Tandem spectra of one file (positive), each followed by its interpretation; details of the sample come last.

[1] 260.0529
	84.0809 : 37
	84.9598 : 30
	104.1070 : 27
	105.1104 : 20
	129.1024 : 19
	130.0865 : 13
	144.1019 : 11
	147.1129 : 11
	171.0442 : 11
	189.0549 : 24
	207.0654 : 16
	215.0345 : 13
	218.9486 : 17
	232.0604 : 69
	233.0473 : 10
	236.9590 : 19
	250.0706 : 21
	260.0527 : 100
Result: Best ion formula, uncertain: C8H15KNO6+. Another ion of the same compound would help confirm this. Eluted at 20 s.

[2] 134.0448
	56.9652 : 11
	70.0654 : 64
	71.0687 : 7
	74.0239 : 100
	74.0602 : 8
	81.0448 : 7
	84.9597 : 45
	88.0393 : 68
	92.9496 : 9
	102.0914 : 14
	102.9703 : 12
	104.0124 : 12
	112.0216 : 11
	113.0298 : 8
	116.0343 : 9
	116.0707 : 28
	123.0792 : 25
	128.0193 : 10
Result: Likely Aspartic acid, NC(CC(=O)O)C(=O)O (C4H7NO4, [M+H]+). Eluted at 21 s.

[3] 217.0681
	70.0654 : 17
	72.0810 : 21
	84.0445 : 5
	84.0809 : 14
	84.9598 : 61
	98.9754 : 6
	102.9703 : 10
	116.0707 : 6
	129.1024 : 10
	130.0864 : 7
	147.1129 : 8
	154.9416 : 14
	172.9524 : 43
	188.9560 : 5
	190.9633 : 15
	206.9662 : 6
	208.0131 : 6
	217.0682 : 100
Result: Low-mass fragments fit 84.0445 C4H6NO+, 70.0654 C4H8N+. Commonly read as 70.0654 (proline immonium), though other structures fit. Eluted at 21 s.

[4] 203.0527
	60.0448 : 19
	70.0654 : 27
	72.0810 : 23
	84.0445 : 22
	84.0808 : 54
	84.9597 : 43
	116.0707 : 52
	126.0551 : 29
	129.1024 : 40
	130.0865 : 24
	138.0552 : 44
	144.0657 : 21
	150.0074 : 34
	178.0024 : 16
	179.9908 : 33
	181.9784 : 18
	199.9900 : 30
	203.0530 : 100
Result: Low-mass fragments fit 84.0445 C4H6NO+, 60.0448 C2H6NO+. Commonly read as 84.0445 (glutamate or glutamine fragment), though other structures fit. Eluted at 21 s.

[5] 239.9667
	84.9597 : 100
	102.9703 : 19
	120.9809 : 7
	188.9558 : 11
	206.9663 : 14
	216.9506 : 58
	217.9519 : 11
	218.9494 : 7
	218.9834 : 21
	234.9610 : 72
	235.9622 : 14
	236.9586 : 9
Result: Likely inorganic or metal-containing ion. Estimated probability 0.80. Eluted at 21 s.

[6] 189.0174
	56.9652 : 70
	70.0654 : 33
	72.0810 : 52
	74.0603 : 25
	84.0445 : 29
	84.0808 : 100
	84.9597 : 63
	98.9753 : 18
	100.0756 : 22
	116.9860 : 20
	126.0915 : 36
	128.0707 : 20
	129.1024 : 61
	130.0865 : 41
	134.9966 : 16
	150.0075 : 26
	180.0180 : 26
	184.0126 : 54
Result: Low-mass fragments fit 84.0445 C4H6NO+. Commonly read as 84.0445 (glutamate or glutamine fragment), though other structures fit. Eluted at 21 s.

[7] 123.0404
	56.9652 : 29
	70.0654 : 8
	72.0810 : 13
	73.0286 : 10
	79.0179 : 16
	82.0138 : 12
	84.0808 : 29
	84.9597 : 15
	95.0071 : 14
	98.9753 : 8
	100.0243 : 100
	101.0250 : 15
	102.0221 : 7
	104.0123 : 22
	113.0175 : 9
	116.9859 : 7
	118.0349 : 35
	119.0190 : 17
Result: Low-mass fragments fit 73.0286 C3H5O2+. Eluted at 22 s.

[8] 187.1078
	56.9652 : 4
	70.0654 : 52 [C4H8N+]
	72.0810 : 50 [C4H10N+]
	74.0602 : 5 [C3H8NO+]
	84.0444 : 17 [C4H6NO+]
	84.0808 : 39 [C5H10N+]
	84.9597 : 8
	86.0964 : 22 [C5H12N+]
	100.0756 : 9 [C5H10NO+ loss of C3H5NO2]
	116.0706 : 100 [C5H10NO2+ loss of C3H5NO]
	117.0740 : 6
	126.0914 : 9 [C7H12NO+ loss of CH3NO2]
	129.1023 : 23 [C6H13N2O+ loss of C2H2O2]
	130.0864 : 18 [C6H12NO2+ loss of C2H3NO]
	147.1129 : 10
	175.1190 : 4
	184.0125 : 4
	187.1078 : 15 [C8H15N2O3+ (precursor)]
Result: [M+H]+ of C8H14N2O3; probably Alanyl-proline, CC(N)C(=O)N1CCCC1C(=O)O or a near isomer. Class: Carboxylic acids and derivatives. Estimated probability 0.72. Eluted at 23 s.
Possible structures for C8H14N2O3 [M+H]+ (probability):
- Alanyl-proline, CC(N)C(=O)N1CCCC1C(=O)O (0.72)
- other (0.28)

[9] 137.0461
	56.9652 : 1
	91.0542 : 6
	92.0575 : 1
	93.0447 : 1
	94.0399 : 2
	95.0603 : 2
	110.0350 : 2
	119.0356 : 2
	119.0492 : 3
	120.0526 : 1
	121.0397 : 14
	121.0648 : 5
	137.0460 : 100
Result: C5H5N4O+; most likely C5H4N4O as [M+H]+. No structure assigned. Eluted at 26 s.

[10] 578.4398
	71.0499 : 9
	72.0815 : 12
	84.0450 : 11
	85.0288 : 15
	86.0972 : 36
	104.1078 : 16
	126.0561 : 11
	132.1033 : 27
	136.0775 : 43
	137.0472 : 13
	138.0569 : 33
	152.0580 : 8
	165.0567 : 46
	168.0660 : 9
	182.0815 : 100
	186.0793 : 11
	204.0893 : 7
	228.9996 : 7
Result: Low-mass fragments fit 132.1033 C6H14NO2+, 126.0561 C6H8NO2+, 104.1078 C5H14NO+, 86.0972 C5H12N+, 85.0288 C4H5O2+, 84.0450 C4H6NO+, 72.0815 C4H10N+. Commonly read as 104.1078 (choline), 86.0972 (leucine or isoleucine immonium), though other structures fit. Eluted at 29 s.

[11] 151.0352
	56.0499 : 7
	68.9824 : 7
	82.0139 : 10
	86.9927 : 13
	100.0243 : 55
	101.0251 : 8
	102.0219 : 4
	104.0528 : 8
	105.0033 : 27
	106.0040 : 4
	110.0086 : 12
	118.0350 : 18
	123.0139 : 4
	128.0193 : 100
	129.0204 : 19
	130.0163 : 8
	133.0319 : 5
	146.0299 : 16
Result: Probably not a sample metabolite as such: magnesium adduct ion, MgC5H7N2O2+. A better scan would help confirm this. Estimated probability 0.77. Eluted at 29 s.

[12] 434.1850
	70.0654 : 16 [C4H8N+]
	72.0810 : 23 [C4H10N+]
	84.0808 : 4 [C5H10N+]
	112.1120 : 5 [C7H14N+]
	127.0867 : 17 [C6H11N2O+]
	151.0864 : 4 [C8H11N2O+]
	169.0971 : 47 [C8H13N2O2+]
	183.1129 : 6 [C9H15N2O2+]
	201.0694 : 28
	235.0562 : 5
	240.1698 : 5 [C12H22N3O2+]
	257.1966 : 6 [C12H25N4O2+]
	272.1410 : 5
	306.1293 : 6
	323.1565 : 14
	392.1777 : 5 [C15H30N5O3S2+ loss of C2H2O]
	416.1749 : 6 [C17H30N5O3S2+ loss of H2O]
	434.1849 : 100 [C17H32N5O4S2+ (precursor)]
Result: C17H32N5O4S2+; most likely C17H31N5O4S2 as [M+H]+. No structure assigned. Class: Carboxylic acids and derivatives. Estimated probability 0.86. Eluted at 32 s.

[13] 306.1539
	60.0812 : 8 [C3H10N+]
	111.0441 : 71 [C6H7O2+]
	112.0474 : 5
	122.0713 : 5
	139.0027 : 5
	144.0479 : 5
	155.0339 : 7 [C7H7O4+]
	157.0131 : 6 [C6H5O5+]
	157.0495 : 5 [C7H9O4+]
	164.0818 : 15
	183.0290 : 19
	185.0456 : 5
	185.0810 : 48 [C9H13O4+]
	186.0842 : 6
	229.0705 : 94 [C10H13O6+ loss of C3H11NO]
	230.0738 : 13
	247.0808 : 8 [C10H15O7+ loss of C3H9N]
	306.1537 : 100 [C13H24NO7+ (precursor)]
Result: Best ion formula, uncertain: C13H24NO7+. A better scan would help confirm this. Estimated probability 0.79. Eluted at 34 s.

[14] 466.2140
	60.0561 : 7
	70.0654 : 38 [C4H8N+]
	112.0881 : 15
	140.0819 : 8 [C6H10N3O+]
	175.1189 : 5 [C6H15N4O2+]
	214.1077 : 5
	225.0866 : 8 [C10H13N2O4+]
	232.1177 : 5
	243.0971 : 26 [C10H15N2O5+]
	287.1340 : 6
	304.1606 : 19 [C11H22N5O5+]
	346.1718 : 11
	353.1442 : 5
	358.1717 : 6
	371.1450 : 12 [C16H23N2O8+ loss of CH9N3O2]
	430.1935 : 8 [C17H28N5O8+ loss of 2 H2O]
	448.2039 : 5 [C17H30N5O9+ loss of H2O]
	466.2145 : 100 [C17H32N5O10+ (precursor)]
Result: C17H32N5O10+; most likely C17H31N5O10 as [M+H]+. No structure assigned. Class: Carboxylic acids and derivatives. Estimated probability 0.88. Eluted at 34 s.
Possible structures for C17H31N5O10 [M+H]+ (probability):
- N=C(N)NCCCC(NCC(=O)C(O)C(O)C(O)CO)C(=O)NC(CCC(=O)O)C(=O)O (in silico) (0.10)
- NC(N)=NCCCC(NCC1(O)OCC(O)C(O)C1O)C(=O)NC(CCC(=O)O)C(=O)O (in silico) (0.07)
- other (0.83)

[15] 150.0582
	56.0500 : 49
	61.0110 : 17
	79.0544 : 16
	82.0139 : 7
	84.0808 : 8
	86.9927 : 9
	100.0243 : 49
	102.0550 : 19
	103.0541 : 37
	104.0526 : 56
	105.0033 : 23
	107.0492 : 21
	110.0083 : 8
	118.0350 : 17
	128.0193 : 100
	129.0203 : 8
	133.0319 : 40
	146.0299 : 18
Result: The ion is C5H12NO2S+. Much of the strong signal is not assigned to this ion. Eluted at 35 s.

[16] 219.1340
	60.0448 : 92 [C2H6NO+]
	70.0654 : 7 [C4H8N+]
	72.0810 : 35 [C4H10N+]
	74.0602 : 14 [C3H8NO+]
	84.0808 : 8 [C5H10N+]
	86.0965 : 100 [C5H12N+]
	87.0554 : 8 [C3H7N2O+]
	90.0549 : 9 [C3H8NO2+]
	128.1070 : 7 [C7H14NO+ loss of C2H5NO3]
	132.1021 : 87 [C6H14NO2+ loss of C3H5NO2]
	133.1056 : 7
	172.9527 : 15
	173.1285 : 74 [C8H17N2O2+ loss of CH2O2]
	174.1321 : 8
	175.0866 : 11
	190.9641 : 6
	201.1238 : 9 [C9H17N2O3+ loss of H2O]
	219.1338 : 18 [C9H19N2O4+ (precursor)]
Result: [M+H]+ of C9H18N2O4; a weak lead is Serylleucine, CC(C)CC(NC(=O)C(N)CO)C(=O)O or something close to it. Class: Carboxylic acids and derivatives. Estimated probability 0.62. Eluted at 37 s.
Possible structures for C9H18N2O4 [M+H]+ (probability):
- Serylleucine, CC(C)CC(NC(=O)C(N)CO)C(=O)O (0.19)
- Ser-Ile, CCC(C)C(NC(=O)C(N)CO)C(=O)O (0.19)
- other (0.62)

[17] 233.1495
	56.0499 : 9 [C3H6N+]
	72.0810 : 6 [C4H10N+]
	74.0602 : 100 [C3H8NO+]
	86.0964 : 36 [C5H12N+]
	101.0709 : 6 [C4H9N2O+]
	132.1021 : 31 [C6H14NO2+]
	187.1442 : 26 [C9H19N2O2+ loss of CH2O2]
	215.1391 : 6 [C10H19N2O3+ loss of H2O]
	233.1494 : 14 [C10H21N2O4+ (precursor)]
Result: C10H21N2O4+; most likely C10H20N2O4 as [M+H]+. No structure assigned. Class: Carboxylic acids and derivatives. Estimated probability 0.98. Eluted at 39 s.
Possible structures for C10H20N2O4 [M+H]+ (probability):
- Threonylleucine, CC(C)CC(NC(=O)C(N)C(C)O)C(=O)O (0.30)
- Thr-Ile, CCC(C)C(NC(=O)C(N)C(C)O)C(=O)O (0.10)
- other (0.60)

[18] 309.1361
	84.0808 : 4 [C5H10N+]
	122.0713 : 46 [C6H8N3+]
	136.0759 : 15 [C8H10NO+]
	165.0546 : 11
	170.0633 : 65 [C8H12NOS+]
	171.0667 : 7
	182.0813 : 13
	188.0741 : 100 [C8H14NO2S+]
	189.0773 : 12
Result: Tentatively Cc1ncc(C[n+]2c(CCO)sc(CCO)c2C)c(N)n1 (C14H21N4O2S, [M]+). Class: Diazines. Estimated probability 0.55. Eluted at 40 s.
Possible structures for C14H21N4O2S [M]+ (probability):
- Cc1ncc(C[n+]2c(CCO)sc(CCO)c2C)c(N)n1 (0.55)
- Cc1ncc(C[n+]2c(C(C)O)sc(CCO)c2C)c(N)n1 (0.03)
- other (0.42)

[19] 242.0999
	70.0654 : 20 [C4H8N+]
	72.0810 : 10 [C4H10N+]
	84.0444 : 13 [C4H6NO+]
	84.0808 : 12 [C5H10N+]
	86.0964 : 26 [C5H12N+]
	101.0709 : 4
	110.0713 : 6
	112.0369 : 10 [C3H7NNaO2+]
	127.0503 : 4
	129.1023 : 8
	132.1020 : 4 [C6H14NO2+]
	153.0523 : 9 [C6H10NaO3+ loss of C3H7NO2]
	156.0766 : 4
	175.1191 : 9
	187.1441 : 11
	197.1285 : 7
	224.0895 : 10 [C9H15NNaO4+ loss of H2O]
	242.0996 : 100 [C9H17NNaO5+ (precursor)]
Result: Tentatively pantothenic acid, CC(C)(CO)C(O)C(=O)NCCC(=O)O (C9H17NO5, [M+Na]+). Estimated probability 0.63. Eluted at 41 s.
Possible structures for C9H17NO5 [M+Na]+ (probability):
- pantothenic acid, CC(C)(CO)C(O)C(=O)NCCC(=O)O (0.63)
- other (0.37)

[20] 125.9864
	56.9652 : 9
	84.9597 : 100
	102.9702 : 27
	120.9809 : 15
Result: Probably not a sample metabolite as such: calcium adduct ion, CaC3H4NO2+. Estimated probability 0.65. Eluted at 43 s.

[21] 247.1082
	56.0499 : 29 [C3H6N+]
	61.0110 : 8 [C2H5S+]
	70.0654 : 15 [C4H8N+]
	72.0810 : 20 [C4H10N+]
	84.0809 : 15 [C5H10N+]
	86.0965 : 32 [C5H12N+]
	104.0528 : 80 [C4H10NS+]
	116.0707 : 100 [C5H10NO2+]
	117.0739 : 6
	129.1024 : 11 [C6H13N2O+]
	130.0865 : 7 [C6H12NO2+]
	132.1021 : 7 [C6H14NO2+]
	147.1129 : 10 [C6H15N2O2+ loss of C4H4OS]
	166.0862 : 6 [C9H12NO2+ loss of CH7NOS]
	199.1080 : 8 [C9H15N2O3+ loss of CH4S]
	201.1234 : 7 [C9H17N2O3+ loss of CH2S]
	212.0918 : 6
	247.1098 : 16 [C10H19N2O3S+ (precursor)]
Result: [M+H]+ of C10H18N2O3S; probably Methionylproline, CSCCC(N)C(=O)N1CCCC1C(=O)O or a near isomer. Class: Carboxylic acids and derivatives. Estimated probability 0.73. Eluted at 43 s.
Possible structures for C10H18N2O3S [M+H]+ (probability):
- Methionylproline, CSCCC(N)C(=O)N1CCCC1C(=O)O (0.73)
- other (0.27)

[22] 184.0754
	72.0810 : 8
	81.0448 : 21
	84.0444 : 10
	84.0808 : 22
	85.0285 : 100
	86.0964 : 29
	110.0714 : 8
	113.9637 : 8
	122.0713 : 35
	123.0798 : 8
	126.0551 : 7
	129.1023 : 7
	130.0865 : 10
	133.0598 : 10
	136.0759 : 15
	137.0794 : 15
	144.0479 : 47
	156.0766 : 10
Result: Low-mass fragments fit 86.0964 C5H12N+, 72.0810 C4H10N+. Commonly read as 86.0964 (leucine or isoleucine immonium), though other structures fit. Eluted at 44 s.

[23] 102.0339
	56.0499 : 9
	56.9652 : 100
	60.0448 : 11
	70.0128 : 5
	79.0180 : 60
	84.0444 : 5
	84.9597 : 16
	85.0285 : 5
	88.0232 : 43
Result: Not annotated. Eluted at 44 s.

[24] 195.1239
	69.0702 : 9 [C5H9+]
	70.0654 : 10 [C4H8N+]
	72.0810 : 14 [C4H10N+]
	84.0444 : 33 [C4H6NO+]
	84.0808 : 66 [C5H10N+]
	86.0964 : 96 [C5H12N+]
	119.0492 : 18
	129.0660 : 9
	129.1023 : 41 [C6H13N2O+ loss of C3H2N2]
	130.0864 : 34
	136.0759 : 100 [C8H10NO+ loss of CH5N3]
	137.0599 : 49
	147.0441 : 12
	147.1129 : 20
	172.9525 : 23
	175.1191 : 12
	179.0702 : 27
	190.9640 : 8
Result: Best ion formula, uncertain: C9H15N4O+. Another ion of the same compound would help confirm this. Estimated probability 0.81. Eluted at 44 s.

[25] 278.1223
	60.0812 : 7 [C3H10N+]
	70.0654 : 21 [C4H8N+]
	72.0810 : 6 [C4H10N+]
	73.0286 : 13 [C3H5O2+]
	84.0808 : 5 [C5H10N+]
	86.0965 : 6 [C5H12N+]
	113.0234 : 6 [C5H5O3+]
	114.0552 : 4 [C5H8NO2+]
	116.0707 : 99 [C5H10NO2+]
	119.0492 : 5 [C8H7O+]
	129.0185 : 4 [C5H5O4+]
	136.0759 : 100 [C8H10NO+]
	137.0795 : 5
	155.0339 : 11
	173.0445 : 19 [C7H9O5+]
	201.0393 : 7 [C8H9O6+ loss of C3H11NO]
	219.0499 : 11 [C8H11O7+ loss of C3H9N]
	278.1228 : 57 [C11H20NO7+ (precursor)]
Result: Best ion formula, uncertain: C11H20NO7+. Estimated probability 0.86. Eluted at 45 s.

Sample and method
Species: Mus musculus
Mass spectrometer: Q-Exactive
Preparation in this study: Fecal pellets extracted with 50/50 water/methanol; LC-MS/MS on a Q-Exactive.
Latitude and longitude as deposited: 32.84 N, 117.26 W
Dose: 4 weeks
Medium: high-fat diet
Setting: On counter
Time: collection 4
Extract: 50/50 water/methanol
Material: feces
Treatment: room air control
Genotype: LDLR knockout
Cage: 12
Data set: Mouse Fecal Metabolites
Repository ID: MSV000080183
